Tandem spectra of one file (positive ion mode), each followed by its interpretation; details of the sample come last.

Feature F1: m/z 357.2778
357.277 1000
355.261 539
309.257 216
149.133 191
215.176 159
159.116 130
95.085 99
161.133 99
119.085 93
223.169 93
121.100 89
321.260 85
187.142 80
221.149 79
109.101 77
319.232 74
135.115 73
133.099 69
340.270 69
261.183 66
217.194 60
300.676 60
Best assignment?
Ion formula probably C24H37O2+. tR 6.2 min.

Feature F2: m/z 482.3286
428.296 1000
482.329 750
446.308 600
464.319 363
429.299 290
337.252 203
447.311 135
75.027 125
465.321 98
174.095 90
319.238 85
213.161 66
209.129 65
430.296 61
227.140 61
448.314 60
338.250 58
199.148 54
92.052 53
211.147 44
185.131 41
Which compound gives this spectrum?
[M+H]+ of C27H47NO4S; a weak lead is CSCCNC(=O)CCC(C)C1CCC2C3C(O)CC4CC(O)CCC4(C)C3CC(O)C12C or something close to it. Likely class: Steroids and steroid derivatives. Estimated probability 0.52. tR 5.8 min.
Peak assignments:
- 92.052 = C3H10NS+
- 174.095 = C8H16NOS+
- 185.131 = C14H17+
- 199.148 = C15H19+
- 211.147 = C16H19+
- 213.161 = C16H21+
- 227.140 = C16H19O+
- 319.238 = C24H31+ (loss of C3H17NO4S)
- 338.250 = C20H36NOS+ (loss of C7H12O3)
- 428.296 = C27H42NOS+ (loss of 3 H2O)
- 430.296 = C23H44NO4S+ (loss of C4H4)
- 446.308 = C27H44NO2S+ (loss of 2 H2O)
- 464.319 = C27H46NO3S+ (loss of H2O)
- 482.329 = C27H48NO4S+ (precursor)
Chance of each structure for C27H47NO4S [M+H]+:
- 41% CSCCNC(=O)CCC(C)C1CCC2C3C(O)CC4CC(O)CCC4(C)C3CC(O)C12C
- 12% CSCCNC(=O)CCC(C)C1CCC2C3C(O)C(O)C4CC(O)CCC4(C)C3CCC12C
- 47% other

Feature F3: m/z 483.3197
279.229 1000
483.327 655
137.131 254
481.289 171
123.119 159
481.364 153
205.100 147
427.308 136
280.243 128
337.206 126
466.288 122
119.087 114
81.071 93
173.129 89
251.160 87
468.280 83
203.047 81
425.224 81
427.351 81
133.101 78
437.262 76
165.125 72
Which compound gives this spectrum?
Neutral losses: C8H13NO5 to 280.243. By mass alone: 133.101 C10H13+. tR 6.1 min.

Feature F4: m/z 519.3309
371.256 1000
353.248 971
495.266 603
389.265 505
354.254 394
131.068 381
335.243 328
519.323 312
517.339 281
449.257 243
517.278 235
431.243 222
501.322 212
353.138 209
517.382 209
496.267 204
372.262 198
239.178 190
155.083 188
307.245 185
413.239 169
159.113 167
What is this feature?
Ion formula C30H47O7+; adduct and structure open. tR 6.1 min.

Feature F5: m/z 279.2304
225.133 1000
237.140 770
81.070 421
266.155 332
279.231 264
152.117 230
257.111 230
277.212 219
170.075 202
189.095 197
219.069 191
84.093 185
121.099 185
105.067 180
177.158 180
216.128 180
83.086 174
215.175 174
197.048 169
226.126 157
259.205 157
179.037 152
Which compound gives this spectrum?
Ion formula C18H31O2+; adduct and structure open. A better scan would help confirm this. Some main peaks are unassigned, so the spectrum may be mixed. tR 6.0 min.

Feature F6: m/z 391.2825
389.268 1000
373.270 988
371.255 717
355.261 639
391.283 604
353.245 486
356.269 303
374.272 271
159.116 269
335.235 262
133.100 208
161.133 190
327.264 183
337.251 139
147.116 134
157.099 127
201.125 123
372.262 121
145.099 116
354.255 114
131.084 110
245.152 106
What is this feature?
Ion formula C24H39O4+; adduct and structure open. Likely class: Steroids and steroid derivatives. Estimated probability 1.00. tR 5.9 min.
Peak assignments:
- 131.084 = C10H11+
- 133.100 = C10H13+
- 145.099 = C11H13+
- 147.116 = C11H15+
- 157.099 = C12H13+
- 159.116 = C12H15+
- 161.133 = C12H17+
- 201.125 = C14H17O+ (loss of C10H22O3)
- 245.152 = C16H21O2+ (loss of C8H18O2)
- 327.264 = C23H35O+ (loss of CH2O2 + H2O)
- 337.251 = C24H33O+ (loss of 3 H2O)
- 355.261 = C24H35O2+ (loss of 2 H2O)
- 373.270 = C24H37O3+ (loss of H2O)
- 391.283 = C24H39O4+ (precursor)

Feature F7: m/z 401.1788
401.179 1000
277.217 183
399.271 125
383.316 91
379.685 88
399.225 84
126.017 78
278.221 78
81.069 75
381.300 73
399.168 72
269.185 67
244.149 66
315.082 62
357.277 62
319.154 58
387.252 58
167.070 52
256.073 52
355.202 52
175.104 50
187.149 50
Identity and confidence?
Unknown. tR 6.0 min.

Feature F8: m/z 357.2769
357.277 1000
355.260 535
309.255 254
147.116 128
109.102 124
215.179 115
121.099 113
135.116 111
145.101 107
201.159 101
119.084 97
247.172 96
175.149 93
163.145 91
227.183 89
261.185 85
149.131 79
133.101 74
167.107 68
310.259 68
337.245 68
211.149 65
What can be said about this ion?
Ion formula C24H37O2+; adduct and structure open. Estimated probability 0.95. tR 6.2 min.
Peak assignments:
- 109.102 = C8H13+
- 119.084 = C9H11+
- 121.099 = C9H13+
- 133.101 = C10H13+
- 135.116 = C10H15+
- 145.101 = C11H13+
- 147.116 = C11H15+
- 149.131 = C11H17+
- 167.107 = C10H15O2+ (loss of C14H22)
- 211.149 = C16H19+ (loss of C8H18O2)
- 215.179 = C16H23+ (loss of C8H14O2)
- 261.185 = C17H25O2+ (loss of C7H12)
- 309.255 = C23H33+ (loss of CH4O2)
- 357.277 = C24H37O2+ (precursor)

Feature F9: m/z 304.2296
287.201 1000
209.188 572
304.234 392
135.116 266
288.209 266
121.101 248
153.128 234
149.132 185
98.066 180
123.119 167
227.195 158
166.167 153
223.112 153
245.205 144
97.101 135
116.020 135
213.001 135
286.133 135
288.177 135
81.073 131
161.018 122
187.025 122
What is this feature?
Formula candidates: C16H34NO2S+ (50% of fragment height). Neutral losses: NH3 to 287.201. By mass alone: 153.128 C10H17O+, 97.101 C7H13+. tR 6.2 min.

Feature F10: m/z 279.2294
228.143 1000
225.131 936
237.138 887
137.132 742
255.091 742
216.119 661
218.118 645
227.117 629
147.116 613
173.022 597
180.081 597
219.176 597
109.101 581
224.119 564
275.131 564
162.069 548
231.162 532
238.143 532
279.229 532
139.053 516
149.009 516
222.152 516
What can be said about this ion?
Ion formula probably C18H31O2+. A better scan would help confirm this. Some main peaks are unassigned, so the spectrum may be mixed. tR 6.0 min.

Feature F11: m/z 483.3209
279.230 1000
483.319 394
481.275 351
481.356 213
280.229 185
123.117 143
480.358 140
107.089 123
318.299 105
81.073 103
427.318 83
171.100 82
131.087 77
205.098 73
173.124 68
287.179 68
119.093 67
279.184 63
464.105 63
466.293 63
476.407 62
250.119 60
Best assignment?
Ion formula probably C29H43N2O4+. tR 6.1 min.

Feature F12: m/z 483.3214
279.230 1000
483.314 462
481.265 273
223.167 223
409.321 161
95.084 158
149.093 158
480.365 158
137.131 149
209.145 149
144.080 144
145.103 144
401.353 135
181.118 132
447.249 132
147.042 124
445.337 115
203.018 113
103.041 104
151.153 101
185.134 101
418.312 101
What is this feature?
Neutral losses: C2H2O3 to 409.321. tR 6.2 min.

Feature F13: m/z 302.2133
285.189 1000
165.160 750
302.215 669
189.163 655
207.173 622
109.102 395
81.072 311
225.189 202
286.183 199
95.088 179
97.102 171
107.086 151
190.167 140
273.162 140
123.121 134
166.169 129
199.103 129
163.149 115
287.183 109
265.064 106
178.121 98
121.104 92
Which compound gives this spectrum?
Ion formula probably C16H32NO2S+. A better scan would help confirm this. tR 5.9 min.

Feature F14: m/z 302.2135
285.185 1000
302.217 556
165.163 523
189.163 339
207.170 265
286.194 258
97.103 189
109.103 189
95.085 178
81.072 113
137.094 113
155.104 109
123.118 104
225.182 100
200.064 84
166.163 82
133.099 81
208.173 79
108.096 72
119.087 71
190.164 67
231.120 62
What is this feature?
Formula candidates: C16H32NO2S+ (58% of fragment height). Neutral losses: NH3 to 285.185. By mass alone: 165.163 C12H21+, 123.118 C9H15+, 95.085 C7H11+. tR 5.9 min.

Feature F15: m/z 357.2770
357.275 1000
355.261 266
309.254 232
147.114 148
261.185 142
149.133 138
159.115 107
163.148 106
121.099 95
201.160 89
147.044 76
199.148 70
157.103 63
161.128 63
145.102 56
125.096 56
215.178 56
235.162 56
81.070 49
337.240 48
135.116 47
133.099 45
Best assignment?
Ion formula C24H37O2+; adduct and structure open. A better scan would help confirm this. tR 6.2 min.

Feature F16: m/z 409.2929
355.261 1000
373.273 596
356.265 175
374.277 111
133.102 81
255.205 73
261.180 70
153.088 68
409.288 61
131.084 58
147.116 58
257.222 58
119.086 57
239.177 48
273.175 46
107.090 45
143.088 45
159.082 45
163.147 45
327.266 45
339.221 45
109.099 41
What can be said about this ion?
C24H41O5+; most likely C24H40O5 as [M+H]+. No structure assigned. Likely class: Steroids and steroid derivatives. Estimated probability 0.90. tR 5.9 min.
Peak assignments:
- 109.099 = C8H13+
- 119.086 = C9H11+
- 131.084 = C10H11+
- 133.102 = C10H13+
- 147.116 = C11H15+
- 163.147 = C12H19+
- 327.266 = C23H35O+ (loss of CH6O4)
- 355.261 = C24H35O2+ (loss of 3 H2O)
- 373.273 = C24H37O3+ (loss of 2 H2O)
- 409.288 = C24H41O5+ (precursor)

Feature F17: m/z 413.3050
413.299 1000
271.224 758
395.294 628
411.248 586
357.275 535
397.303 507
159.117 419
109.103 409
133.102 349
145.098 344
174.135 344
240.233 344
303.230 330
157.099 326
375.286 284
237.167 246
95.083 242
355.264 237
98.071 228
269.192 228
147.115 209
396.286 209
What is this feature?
Ion formula probably C27H41O3+. tR 6.0 min.

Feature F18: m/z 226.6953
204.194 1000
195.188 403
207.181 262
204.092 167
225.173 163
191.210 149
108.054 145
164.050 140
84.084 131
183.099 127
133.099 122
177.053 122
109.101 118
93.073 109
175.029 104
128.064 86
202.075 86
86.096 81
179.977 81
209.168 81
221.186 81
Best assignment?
Not annotated. tR 6.2 min.

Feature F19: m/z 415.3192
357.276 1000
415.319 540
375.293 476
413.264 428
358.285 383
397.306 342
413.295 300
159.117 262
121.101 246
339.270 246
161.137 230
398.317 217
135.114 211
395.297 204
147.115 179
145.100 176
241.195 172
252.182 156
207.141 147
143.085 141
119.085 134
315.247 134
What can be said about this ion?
Ion formula C27H43O3+; adduct and structure open. tR 5.9 min.

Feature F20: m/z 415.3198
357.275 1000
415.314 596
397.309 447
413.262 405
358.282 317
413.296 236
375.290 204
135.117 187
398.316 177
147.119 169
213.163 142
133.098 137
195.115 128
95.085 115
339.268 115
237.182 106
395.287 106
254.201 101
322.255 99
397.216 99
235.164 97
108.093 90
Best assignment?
Neutral losses: H2O to 397.309. By mass alone: 135.117 C10H15+, 95.085 C7H11+. tR 5.9 min.

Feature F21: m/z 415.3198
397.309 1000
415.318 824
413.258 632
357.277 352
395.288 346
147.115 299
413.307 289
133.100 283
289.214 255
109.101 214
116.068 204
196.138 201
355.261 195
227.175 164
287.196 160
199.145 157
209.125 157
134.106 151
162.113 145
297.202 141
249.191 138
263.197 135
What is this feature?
Ion formula C27H43O3+; adduct and structure open. tR 5.9 min.

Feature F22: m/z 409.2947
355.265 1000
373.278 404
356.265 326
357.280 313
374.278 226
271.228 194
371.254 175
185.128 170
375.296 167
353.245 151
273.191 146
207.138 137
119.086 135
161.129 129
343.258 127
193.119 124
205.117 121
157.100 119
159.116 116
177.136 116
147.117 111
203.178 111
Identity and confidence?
Ion formula probably C24H41O5+. A better scan would help confirm this. tR 5.9 min.

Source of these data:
Organism: Mus musculus
MS platform: maXis
Study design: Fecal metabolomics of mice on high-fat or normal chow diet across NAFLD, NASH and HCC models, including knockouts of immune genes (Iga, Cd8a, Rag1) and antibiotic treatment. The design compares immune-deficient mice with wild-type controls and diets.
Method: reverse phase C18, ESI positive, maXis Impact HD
Antibiotics: none
Treatment: high-fat diet
Time: 5 months
Material: feces
Strain: C57Bl/6
Health: FVB, NASH driven HCC
Extract: ethanol-water (9:1)
Dataset: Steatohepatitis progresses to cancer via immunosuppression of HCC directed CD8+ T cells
